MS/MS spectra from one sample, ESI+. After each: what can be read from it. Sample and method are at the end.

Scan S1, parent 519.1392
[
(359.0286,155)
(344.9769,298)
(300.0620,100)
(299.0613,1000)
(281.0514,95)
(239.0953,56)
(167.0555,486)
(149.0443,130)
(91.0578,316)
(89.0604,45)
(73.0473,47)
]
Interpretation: Likely siloxane background ion. (p = 0.95). tR 2.0 min.

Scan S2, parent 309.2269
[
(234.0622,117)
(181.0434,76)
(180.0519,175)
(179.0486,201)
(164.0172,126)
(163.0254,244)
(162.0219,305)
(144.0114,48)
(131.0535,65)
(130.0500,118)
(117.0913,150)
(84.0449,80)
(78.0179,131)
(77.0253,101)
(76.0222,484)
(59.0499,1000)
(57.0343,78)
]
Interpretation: Ion C15H33O6+, likely [M+H]+ of C15H32O6; structure open. Much of the strong signal is not assigned to this ion. tR 2.0 min.

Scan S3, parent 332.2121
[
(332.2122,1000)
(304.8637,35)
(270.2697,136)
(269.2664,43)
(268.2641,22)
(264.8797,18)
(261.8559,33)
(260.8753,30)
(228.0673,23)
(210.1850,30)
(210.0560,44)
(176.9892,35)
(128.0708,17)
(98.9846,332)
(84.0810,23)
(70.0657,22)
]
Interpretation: Fragments with one fitting formula: 128.0708 C6H10NO2+, 84.0810 C5H10N+, 70.0657 C4H8N+. tR 2.0 min.

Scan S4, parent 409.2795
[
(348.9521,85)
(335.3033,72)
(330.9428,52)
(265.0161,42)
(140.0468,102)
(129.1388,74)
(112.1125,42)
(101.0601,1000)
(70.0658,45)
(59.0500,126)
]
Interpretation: Ion formula probably C20H41O8+. The call may need more than this one scan. (p = 0.68). tR 2.0 min.

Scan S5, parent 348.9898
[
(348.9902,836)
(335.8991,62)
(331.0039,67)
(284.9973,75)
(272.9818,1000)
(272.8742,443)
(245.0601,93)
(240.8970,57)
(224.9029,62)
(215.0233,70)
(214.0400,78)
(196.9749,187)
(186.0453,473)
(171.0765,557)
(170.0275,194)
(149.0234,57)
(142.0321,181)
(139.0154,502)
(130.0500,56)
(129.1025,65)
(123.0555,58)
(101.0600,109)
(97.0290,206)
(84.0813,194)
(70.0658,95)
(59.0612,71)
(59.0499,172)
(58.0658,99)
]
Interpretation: Fragments with one fitting formula: 130.0500 C5H8NO3+, 129.1025 C6H13N2O+, 123.0555 C6H7N2O+, 101.0600 C5H9O2+, 97.0290 C5H5O2+, 84.0813 C5H10N+, 70.0658 C4H8N+. tR 2.1 min.

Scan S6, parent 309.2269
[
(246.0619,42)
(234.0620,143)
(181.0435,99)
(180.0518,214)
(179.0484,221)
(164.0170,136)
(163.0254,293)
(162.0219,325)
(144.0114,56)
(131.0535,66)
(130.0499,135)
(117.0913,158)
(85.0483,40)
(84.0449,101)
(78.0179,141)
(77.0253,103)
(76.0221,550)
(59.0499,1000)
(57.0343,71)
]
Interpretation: Ion C15H33O6+, likely [M+H]+ of C15H32O6; structure open. Much of the strong signal is not assigned to this ion. tR 1.9 min.

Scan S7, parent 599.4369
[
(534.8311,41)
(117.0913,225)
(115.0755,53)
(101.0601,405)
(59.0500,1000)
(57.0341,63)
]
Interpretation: [M+H]+ of C30H62O11; a weak lead is CC(O)COC(C)COC(C)COC(C)COC(C)COCC(C)OCC(C)OCC(C)OCC(C)OCC(C)O or something close to it. Class: Organooxygen compounds. (p = 0.52). tR 2.0 min.
Chance of each structure for C30H62O11 [M+H]+: PPG (10), CC(O)COC(C)COC(C)COC(C)COC(C)COC(C)COC(C)COC(C)COC(C)COC(C)CO 0.30; CC(O)COC(C)COC(C)COC(C)COC(C)COCC(C)OCC(C)OCC(C)OCC(C)OCC(C)O 0.13; other 0.57

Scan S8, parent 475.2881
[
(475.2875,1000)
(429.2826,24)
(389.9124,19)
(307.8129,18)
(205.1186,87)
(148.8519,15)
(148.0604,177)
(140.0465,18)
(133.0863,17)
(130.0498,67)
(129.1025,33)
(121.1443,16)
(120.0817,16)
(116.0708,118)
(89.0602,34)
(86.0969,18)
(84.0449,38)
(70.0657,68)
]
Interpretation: Formula candidates: C20H39N6O7+, score 0.14. Fragments with one fitting formula: 133.0863 C6H13O3+, 129.1025 C6H13N2O+, 116.0708 C5H10NO2+, 89.0602 C4H9O2+, 86.0969 C5H12N+, 84.0449 C4H6NO+, 70.0657 C4H8N+. tR 2.1 min.

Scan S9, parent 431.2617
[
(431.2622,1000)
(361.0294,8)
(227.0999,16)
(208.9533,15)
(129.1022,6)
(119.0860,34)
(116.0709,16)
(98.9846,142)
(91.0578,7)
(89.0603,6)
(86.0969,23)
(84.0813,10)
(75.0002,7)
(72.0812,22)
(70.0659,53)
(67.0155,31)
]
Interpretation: Fragments with one fitting formula: 119.0860 C9H11+, 116.0709 C5H10NO2+, 86.0969 C5H12N+, 84.0813 C5H10N+, 72.0812 C4H10N+. tR 2.0 min.

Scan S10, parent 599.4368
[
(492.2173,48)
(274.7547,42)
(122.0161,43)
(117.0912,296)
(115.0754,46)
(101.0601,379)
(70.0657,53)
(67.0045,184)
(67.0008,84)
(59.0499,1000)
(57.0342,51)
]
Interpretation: [M+H]+ of C30H62O11; a weak lead is CC(O)COC(C)COC(C)COC(C)COC(C)COCC(C)OCC(C)OCC(C)OCC(C)OCC(C)O or something close to it. (p = 0.52). tR 1.9 min.
Chance of each structure for C30H62O11 [M+H]+: PPG (10), CC(O)COC(C)COC(C)COC(C)COC(C)COC(C)COC(C)COC(C)COC(C)COC(C)CO 0.30; CC(O)COC(C)COC(C)COC(C)COC(C)COCC(C)OCC(C)OCC(C)OCC(C)OCC(C)O 0.13; other 0.57

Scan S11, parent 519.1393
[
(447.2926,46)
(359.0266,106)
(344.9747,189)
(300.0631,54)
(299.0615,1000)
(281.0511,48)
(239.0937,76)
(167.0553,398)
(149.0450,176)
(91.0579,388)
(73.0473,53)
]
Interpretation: Likely siloxane background ion. (p = 0.95). tR 1.9 min.

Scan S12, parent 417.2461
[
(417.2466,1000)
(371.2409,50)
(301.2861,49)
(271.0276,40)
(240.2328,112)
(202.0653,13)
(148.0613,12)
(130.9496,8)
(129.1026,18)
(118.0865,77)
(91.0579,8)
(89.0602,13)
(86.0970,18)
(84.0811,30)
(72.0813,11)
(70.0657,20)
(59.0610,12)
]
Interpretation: Formula candidates: C17H33N6O6+, score 0.20. Mass differences fit CH2O2 to 371.2409. Fragments with one fitting formula: 148.0613 C5H10NO4+, 129.1026 C6H13N2O+, 118.0865 C5H12NO2+, 89.0602 C4H9O2+, 86.0970 C5H12N+, 84.0811 C5H10N+, 70.0657 C4H8N+, 59.0610 C2H7N2+. tR 2.0 min.

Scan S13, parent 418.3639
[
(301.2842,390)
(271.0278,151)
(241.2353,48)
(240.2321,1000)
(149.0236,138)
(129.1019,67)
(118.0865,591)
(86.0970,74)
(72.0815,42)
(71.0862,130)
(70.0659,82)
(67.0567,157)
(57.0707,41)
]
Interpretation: Fragments with one fitting formula: 118.0865 C5H12NO2+, 86.0970 C5H12N+, 71.0862 C5H11+. tR 1.9 min.

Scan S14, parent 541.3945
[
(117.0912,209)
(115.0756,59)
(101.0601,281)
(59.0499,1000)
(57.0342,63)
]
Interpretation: Likely PPG (9), CC(O)COC(C)COC(C)COC(C)COC(C)COC(C)COC(C)COC(C)COC(C)CO (C27H56O10, [M+H]+). (p = 0.71). tR 2.1 min.
Chance of each structure for C27H56O10 [M+H]+: PPG (9), CC(O)COC(C)COC(C)COC(C)COC(C)COC(C)COC(C)COC(C)COC(C)CO 0.71; other 0.29

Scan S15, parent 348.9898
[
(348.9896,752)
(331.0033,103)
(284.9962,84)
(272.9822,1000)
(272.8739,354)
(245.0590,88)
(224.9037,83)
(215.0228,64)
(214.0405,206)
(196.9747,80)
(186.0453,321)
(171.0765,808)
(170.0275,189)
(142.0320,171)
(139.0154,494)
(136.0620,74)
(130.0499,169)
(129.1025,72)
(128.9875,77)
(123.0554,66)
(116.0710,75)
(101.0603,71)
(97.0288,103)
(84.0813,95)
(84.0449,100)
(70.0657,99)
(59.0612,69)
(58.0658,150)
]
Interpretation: [M+Na]+ of C9H18Cl3O4P; a weak lead is Tris(1-chloro-2-propyl)phosphate, CC(CCl)OP(=O)(OC(C)CCl)OC(C)CCl or something close to it. tR 2.0 min.

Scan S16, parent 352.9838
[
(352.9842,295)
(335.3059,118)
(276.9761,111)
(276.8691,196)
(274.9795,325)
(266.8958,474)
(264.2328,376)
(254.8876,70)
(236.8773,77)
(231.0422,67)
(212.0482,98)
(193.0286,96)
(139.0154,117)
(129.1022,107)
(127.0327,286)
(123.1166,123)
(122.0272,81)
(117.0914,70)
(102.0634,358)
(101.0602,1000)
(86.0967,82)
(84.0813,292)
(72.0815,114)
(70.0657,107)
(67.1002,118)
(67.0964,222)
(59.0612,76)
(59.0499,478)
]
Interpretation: Fragments with one fitting formula: 129.1022 C6H13N2O+, 117.0914 C6H13O2+, 101.0602 C5H9O2+, 86.0967 C5H12N+, 84.0813 C5H10N+, 72.0815 C4H10N+, 70.0657 C4H8N+. tR 2.0 min.

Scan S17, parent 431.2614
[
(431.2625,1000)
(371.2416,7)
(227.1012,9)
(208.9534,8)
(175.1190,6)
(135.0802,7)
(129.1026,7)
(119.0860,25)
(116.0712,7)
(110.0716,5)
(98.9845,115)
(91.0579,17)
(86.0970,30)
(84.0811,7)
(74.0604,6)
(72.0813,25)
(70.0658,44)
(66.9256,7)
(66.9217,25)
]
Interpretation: Fragments with one fitting formula: 129.1026 C6H13N2O+, 119.0860 C9H11+, 116.0712 C5H10NO2+, 86.0970 C5H12N+, 84.0811 C5H10N+, 72.0813 C4H10N+, 70.0658 C4H8N+. tR 1.9 min.

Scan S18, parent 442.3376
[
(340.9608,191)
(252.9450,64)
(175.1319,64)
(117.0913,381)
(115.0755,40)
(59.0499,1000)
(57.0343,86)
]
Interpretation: Likely PPG (7), CC(O)COC(C)COC(C)COC(C)COC(C)COC(C)COC(C)CO (C21H44O8, [M+NH4]+). Class: Organooxygen compounds. (p = 0.74). tR 1.9 min.
Chance of each structure for C21H44O8 [M+NH4]+: PPG (7), CC(O)COC(C)COC(C)COC(C)COC(C)COC(C)COC(C)CO 0.74; other 0.26

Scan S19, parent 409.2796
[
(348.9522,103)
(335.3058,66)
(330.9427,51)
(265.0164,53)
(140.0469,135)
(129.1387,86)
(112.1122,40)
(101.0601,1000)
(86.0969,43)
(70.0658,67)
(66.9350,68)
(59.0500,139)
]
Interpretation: Fragments with one fitting formula: 129.1387 C7H17N2+, 101.0601 C5H9O2+, 70.0658 C4H8N+. tR 1.9 min.

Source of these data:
Organism: Bathymodiolus brooksi
Instrument: Q Exactive
Preparation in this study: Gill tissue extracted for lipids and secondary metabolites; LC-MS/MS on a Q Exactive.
Sample: material: gill tissue
Data set: Bathymodiolus comp
